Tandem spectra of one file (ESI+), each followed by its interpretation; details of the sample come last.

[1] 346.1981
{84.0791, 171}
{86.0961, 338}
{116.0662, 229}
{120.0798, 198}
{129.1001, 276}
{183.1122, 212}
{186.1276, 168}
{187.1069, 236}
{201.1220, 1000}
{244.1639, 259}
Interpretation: Likely formula C15H27N3O6 ([M+H]+, ion C15H28N3O6+). A better scan would help confirm this. Confidence 0.87. RT = 3.0 min.
Peak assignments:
- 86.0961 C5H12N+
- 120.0798 C8H10N+
- 183.1122 C9H15N2O2+ (C6H13NO4 lost)
- 187.1069 C8H15N2O3+ (C7H13NO3 lost)
- 201.1220 C9H17N2O3+ (C6H11NO3 lost)
- 244.1639 C11H22N3O3+ (C4H6O3 lost)
Candidates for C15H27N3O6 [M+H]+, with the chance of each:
- Asp-Ile-Val, CCC(C)C(NC(=O)C(N)CC(=O)O)C(=O)NC(C(=O)O)C(C)C 0.12
- Asp-Leu-Val, CC(C)CC(NC(=O)C(N)CC(=O)O)C(=O)NC(C(=O)O)C(C)C 0.10
- something else 0.78

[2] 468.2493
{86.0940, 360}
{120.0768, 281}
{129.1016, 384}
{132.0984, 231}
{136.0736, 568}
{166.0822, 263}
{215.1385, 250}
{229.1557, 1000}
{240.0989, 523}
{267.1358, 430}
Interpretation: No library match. Formula: undetermined. Low-mass fragments fit 129.1016 C6H13N2O+. RT = 3.3 min

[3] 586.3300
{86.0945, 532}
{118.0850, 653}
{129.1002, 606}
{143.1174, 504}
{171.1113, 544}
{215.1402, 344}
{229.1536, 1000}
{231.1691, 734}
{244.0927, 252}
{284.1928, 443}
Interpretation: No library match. Formula: undetermined. Low-mass fragments fit 143.1174 C7H15N2O+, 118.0850 C5H12NO2+. RT = 3.6 min

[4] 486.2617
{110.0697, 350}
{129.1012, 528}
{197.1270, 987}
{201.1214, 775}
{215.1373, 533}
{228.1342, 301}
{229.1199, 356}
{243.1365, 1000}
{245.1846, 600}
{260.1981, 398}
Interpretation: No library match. Formula: undetermined. Low-mass fragments fit 110.0697 C5H8N3+. Commonly read as 110.0697 (histidine immonium), though other structures fit. RT = 3.1 min

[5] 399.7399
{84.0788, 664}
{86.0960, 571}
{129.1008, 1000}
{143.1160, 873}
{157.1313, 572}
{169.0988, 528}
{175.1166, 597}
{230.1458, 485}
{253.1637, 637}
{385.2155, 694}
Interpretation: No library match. Formula: undetermined. Low-mass fragments fit 86.0960 C5H12N+. Commonly read as 86.0960 (leucine or isoleucine immonium), though other structures fit. RT = 3.2 min

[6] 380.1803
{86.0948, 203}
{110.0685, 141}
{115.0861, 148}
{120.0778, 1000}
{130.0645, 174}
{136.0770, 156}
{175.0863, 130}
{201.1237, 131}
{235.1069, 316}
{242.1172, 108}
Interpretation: [M+H]+ of C18H25N3O6; a weak lead is Asp-Phe-Val, CC(C)C(NC(=O)C(Cc1ccccc1)NC(=O)C(N)CC(=O)O)C(=O)O or something close to it. A better scan would help confirm this. Confidence 0.51. RT = 3.3 min.
Peak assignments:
- 115.0861 C5H11N2O+
- 130.0645 C9H8N+
- 175.0863 C10H11N2O+
- 201.1237 C12H15N3+•
- 235.1069 C12H15N2O3+ (C6H11NO3 lost)
- 242.1172 C15H16NO2+ (C3H10N2O4 lost)
Candidates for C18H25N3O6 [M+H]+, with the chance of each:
- Asp-Phe-Val, CC(C)C(NC(=O)C(Cc1ccccc1)NC(=O)C(N)CC(=O)O)C(=O)O 0.51
- something else 0.49

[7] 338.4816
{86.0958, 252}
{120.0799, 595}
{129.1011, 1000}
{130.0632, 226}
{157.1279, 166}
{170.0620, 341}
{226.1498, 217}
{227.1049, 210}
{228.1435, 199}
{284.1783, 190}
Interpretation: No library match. Formula: undetermined. Low-mass fragments fit 120.0799 C8H10N+, 86.0958 C5H12N+. Commonly read as 120.0799 (phenylalanine immonium), 86.0958 (leucine or isoleucine immonium), though other structures fit. RT = 3.6 min

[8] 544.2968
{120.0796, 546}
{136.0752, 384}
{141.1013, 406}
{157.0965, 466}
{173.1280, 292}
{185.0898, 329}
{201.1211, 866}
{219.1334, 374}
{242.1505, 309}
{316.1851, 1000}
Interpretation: Tentative composition C24H42N5O9+. Confidence 0.80. RT = 3.7 min.
Peak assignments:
- 120.0796 C8H10N+
- 136.0752 C8H10NO+
- 141.1013 C7H13N2O+
- 157.0965 C7H13N2O2+
- 173.1280 C8H17N2O2+
- 201.1211 C9H17N2O3+
- 219.1334 C9H19N2O4+
- 316.1851 C14H26N3O5+

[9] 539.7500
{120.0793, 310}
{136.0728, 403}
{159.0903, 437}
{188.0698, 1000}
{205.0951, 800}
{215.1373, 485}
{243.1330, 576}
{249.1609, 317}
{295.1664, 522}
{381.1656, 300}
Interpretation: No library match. Formula: undetermined. Low-mass fragments fit 159.0903 C10H11N2+, 120.0793 C8H10N+. Commonly read as 159.0903 (tryptophan immonium), 120.0793 (phenylalanine immonium), though other structures fit. RT = 3.6 min

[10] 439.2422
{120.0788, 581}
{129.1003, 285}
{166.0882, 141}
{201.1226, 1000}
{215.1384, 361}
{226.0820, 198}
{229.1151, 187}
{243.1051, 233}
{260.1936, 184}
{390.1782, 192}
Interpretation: Tentative composition C22H35N2O7+. A better scan would help confirm this. RT = 3.8 min

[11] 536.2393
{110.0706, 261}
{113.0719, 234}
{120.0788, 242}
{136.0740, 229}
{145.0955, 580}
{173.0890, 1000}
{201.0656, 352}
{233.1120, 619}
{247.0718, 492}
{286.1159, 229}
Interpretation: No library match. Formula: undetermined. Low-mass fragments fit 145.0955 C6H13N2O2+. RT = 2.9 min

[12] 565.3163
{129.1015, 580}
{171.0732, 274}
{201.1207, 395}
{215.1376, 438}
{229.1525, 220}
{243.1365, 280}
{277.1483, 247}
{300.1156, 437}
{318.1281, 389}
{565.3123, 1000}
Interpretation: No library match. Formula: undetermined. RT = 3.3 min

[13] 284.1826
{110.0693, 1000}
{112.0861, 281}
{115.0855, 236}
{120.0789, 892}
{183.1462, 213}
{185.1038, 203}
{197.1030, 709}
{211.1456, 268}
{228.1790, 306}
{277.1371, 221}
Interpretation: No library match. Formula: undetermined. RT = 3.0 min

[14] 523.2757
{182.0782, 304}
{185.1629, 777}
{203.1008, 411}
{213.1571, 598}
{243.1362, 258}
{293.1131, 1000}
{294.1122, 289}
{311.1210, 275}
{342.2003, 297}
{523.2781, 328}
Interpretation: Likely formula C25H38N4O8 ([M+H]+, ion C25H39N4O8+). Likely class: Polypeptides. Confidence 0.95. RT = 3.3 min.
Peak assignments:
- 185.1629 C10H21N2O+
- 203.1008 C8H15N2O4+
- 213.1571 C11H21N2O2+
- 243.1362 C16H19O2+
- 311.1210 C14H19N2O6+
- 342.2003 C16H28N3O5+ (C9H11NO3 lost)
- 523.2781 C25H39N4O8+ precursor

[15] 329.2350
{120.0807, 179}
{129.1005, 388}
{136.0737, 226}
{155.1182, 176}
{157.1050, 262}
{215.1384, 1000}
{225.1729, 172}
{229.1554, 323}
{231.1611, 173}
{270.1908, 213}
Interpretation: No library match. Formula: undetermined. Low-mass fragments fit 120.0807 C8H10N+. Commonly read as 120.0807 (phenylalanine immonium), though other structures fit. RT = 3.0 min

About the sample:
Organism: Homo sapiens
Acquired on: maXis
Clinical group: cystic fibrosis
Method: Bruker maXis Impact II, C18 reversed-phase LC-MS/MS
Material: sputum
Extract: ethyl acetate and methanol
Dataset: Longitudinal CF Sputum Samples
Accession: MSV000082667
